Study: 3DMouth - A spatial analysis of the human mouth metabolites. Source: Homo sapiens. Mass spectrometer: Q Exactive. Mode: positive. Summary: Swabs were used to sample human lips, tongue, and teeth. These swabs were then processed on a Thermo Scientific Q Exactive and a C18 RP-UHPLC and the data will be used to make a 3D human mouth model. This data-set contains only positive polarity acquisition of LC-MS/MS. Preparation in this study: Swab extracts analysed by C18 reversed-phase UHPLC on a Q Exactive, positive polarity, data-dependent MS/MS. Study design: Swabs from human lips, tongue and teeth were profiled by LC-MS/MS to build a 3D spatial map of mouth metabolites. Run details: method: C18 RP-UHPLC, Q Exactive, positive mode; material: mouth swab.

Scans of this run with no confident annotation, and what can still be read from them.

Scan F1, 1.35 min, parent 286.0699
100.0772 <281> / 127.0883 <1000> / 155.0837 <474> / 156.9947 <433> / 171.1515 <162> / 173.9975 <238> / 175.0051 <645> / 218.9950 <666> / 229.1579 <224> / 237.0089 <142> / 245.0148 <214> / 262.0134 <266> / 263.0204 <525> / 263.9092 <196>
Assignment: Reads as inorganic or metal-containing ion. A better scan would help confirm this.

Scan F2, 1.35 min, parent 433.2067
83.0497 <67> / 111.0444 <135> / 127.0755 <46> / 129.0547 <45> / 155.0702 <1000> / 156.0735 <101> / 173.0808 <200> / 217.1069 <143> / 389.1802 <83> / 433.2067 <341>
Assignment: Tentatively 1,4,7,14,17,20-hexaoxacyclohexacosane-8,13,21,26-tetrone, O=C1CCCCC(=O)OCCOCCOC(=O)CCCCC(=O)OCCOCCO1 (C20H32O10, [M+H]+). Class: Carboxylic acids and derivatives.
Peaks:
  83.0497: C5H7O+
  111.0444: C6H7O2+
  127.0755: C7H11O2+
  129.0547: C6H9O3+
  173.0808: C8H13O4+
  217.1069: C10H17O5+
  389.1802: C18H29O9+ loss of C2H4O
  433.2067: precursor
Structure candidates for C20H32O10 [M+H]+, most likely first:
  1,4,7,14,17,20-hexaoxacyclohexacosane-8,13,21,26-tetrone, O=C1CCCCC(=O)OCCOCCOC(=O)CCCCC(=O)OCCOCCO1, p=0.67
  not listed, p=0.33

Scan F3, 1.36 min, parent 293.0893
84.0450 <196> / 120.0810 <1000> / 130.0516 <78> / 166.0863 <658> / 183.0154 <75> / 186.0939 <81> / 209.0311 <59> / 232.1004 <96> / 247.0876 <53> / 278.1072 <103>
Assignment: Tentatively Cc1ccc(NC(=O)OCCOCCO)cc1N or a related isomer (C12H18N2O4, [M+K]+). Class: Benzene and substituted derivatives. This ion alone may not settle the call.
Peaks:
  84.0450: C4H6NO+
  120.0810: C8H10N+
  166.0863: C9H12NO2+

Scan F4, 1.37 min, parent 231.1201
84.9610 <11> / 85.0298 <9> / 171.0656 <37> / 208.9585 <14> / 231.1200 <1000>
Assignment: Tentative composition C9H20NaO5+. A better scan would help confirm this.

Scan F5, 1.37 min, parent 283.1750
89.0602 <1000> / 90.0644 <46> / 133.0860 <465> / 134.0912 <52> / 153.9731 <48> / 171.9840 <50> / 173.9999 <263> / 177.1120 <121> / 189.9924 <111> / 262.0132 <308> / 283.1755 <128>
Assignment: Tentatively Hexaethylene glycol, OCCOCCOCCOCCOCCOCCO (C12H26O7, [M+H]+). Class: Organooxygen compounds.
Peaks:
  89.0602: C4H9O2+
  133.0860: C6H13O3+
  177.1120: C8H17O4+
  283.1755: precursor
Structure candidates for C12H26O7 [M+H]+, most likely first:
  Hexaethylene glycol, OCCOCCOCCOCCOCCOCCO, p=0.69
  not listed, p=0.31

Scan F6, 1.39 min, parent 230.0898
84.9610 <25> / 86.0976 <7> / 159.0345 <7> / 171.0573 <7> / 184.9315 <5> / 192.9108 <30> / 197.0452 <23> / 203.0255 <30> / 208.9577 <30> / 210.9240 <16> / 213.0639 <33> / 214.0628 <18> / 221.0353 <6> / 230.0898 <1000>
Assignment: Ion formula C10H13N3NaO2+; adduct and structure open. This ion alone may not settle the call.

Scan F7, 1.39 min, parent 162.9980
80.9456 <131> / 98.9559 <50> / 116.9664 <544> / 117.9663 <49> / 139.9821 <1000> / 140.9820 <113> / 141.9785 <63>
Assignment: Reads as inorganic or metal-containing ion.

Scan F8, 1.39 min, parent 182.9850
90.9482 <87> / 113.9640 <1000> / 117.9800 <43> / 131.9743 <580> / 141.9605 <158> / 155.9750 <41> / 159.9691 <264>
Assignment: Reads as inorganic or metal-containing ion.
